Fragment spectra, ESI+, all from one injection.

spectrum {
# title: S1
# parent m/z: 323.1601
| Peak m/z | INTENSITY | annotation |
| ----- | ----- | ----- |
| 70.0647 | 10 | C4H8N+ |
| 86.0976 | 8 |  |
| 116.0705 | 30 | C5H10NO2+ |
| 132.0818 | 5 | C9H10N+ |
| 143.0742 | 6 |  |
| 144.0806 | 100 | C10H10N+ |
| 145.0264 | 13 |  |
| 145.0828 | 11 |  |
| 149.0684 | 5 |  |
| 156.0815 | 4 | C11H10N+ |
| 174.0723 | 7 |  |
| 177.0536 | 20 |  |
| 181.0953 | 11 |  |
| 183.1498 | 9 | C10H19N2O+ |
| 185.1078 | 5 | C12H13N2+ |
| 213.1235 | 75 | C10H17N2O3+ |
| 305.1541 | 6 |  |
}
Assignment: Best ion formula, uncertain: C16H23N2O5+. (p = 0.57). tR 69 s.

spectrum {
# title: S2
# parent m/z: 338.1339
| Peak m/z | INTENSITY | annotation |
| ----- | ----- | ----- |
| 100.0398 | 4 |  |
| 103.0537 | 4 |  |
| 120.0807 | 100 | C8H10N+ |
| 121.0843 | 10 |  |
| 127.0504 | 8 | C5H7N2O2+ |
| 128.0340 | 6 | C5H6NO3+ |
| 144.0819 | 5 |  |
| 145.0599 | 18 |  |
| 166.0847 | 49 |  |
| 167.0901 | 5 |  |
| 173.0536 | 6 |  |
| 177.0982 | 10 |  |
| 194.1183 | 5 | C11H16NO2+ |
| 223.1067 | 5 |  |
| 240.1224 | 4 | C12H18NO4+ (loss of C3H2N2O2) |
| 274.1176 | 4 |  |
| 300.1409 | 4 |  |
}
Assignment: [M+H]+ of C15H19N3O6; a weak lead is Asp-Gly-Phe, NC(CC(=O)O)C(=O)NCC(=O)NC(Cc1ccccc1)C(=O)O or something close to it. (p = 0.62). tR 76 s.
Structure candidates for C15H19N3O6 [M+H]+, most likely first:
- Asp-Gly-Phe, NC(CC(=O)O)C(=O)NCC(=O)NC(Cc1ccccc1)C(=O)O, p=0.62
- other, p=0.38

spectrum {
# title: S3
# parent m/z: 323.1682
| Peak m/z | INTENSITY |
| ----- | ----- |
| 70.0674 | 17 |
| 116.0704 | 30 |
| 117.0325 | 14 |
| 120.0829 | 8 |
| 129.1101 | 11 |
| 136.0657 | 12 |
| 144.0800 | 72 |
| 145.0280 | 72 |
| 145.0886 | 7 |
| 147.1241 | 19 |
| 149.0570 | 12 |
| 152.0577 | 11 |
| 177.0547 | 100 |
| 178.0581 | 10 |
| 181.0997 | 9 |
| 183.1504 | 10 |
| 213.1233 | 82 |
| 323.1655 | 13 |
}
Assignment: Small ions: 147.1241 C5H15N4O+, 116.0704 C5H10NO2+. No confident formula. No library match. tR 72 s.

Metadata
Source given for the study: food fermentation metagenome
MS platform: maXis
Preparation in this study: Standard ethanol extraction; C18 reversed-phase UHPLC, Bruker maXis Impact QTOF, positive polarity LC-MS/MS.
Material: Belgian Abbey Yeast
Food category: Yeast
Method: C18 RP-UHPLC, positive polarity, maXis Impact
Extract: ethanol
Title: GFOP - Food - Plate18 fermentedLQ
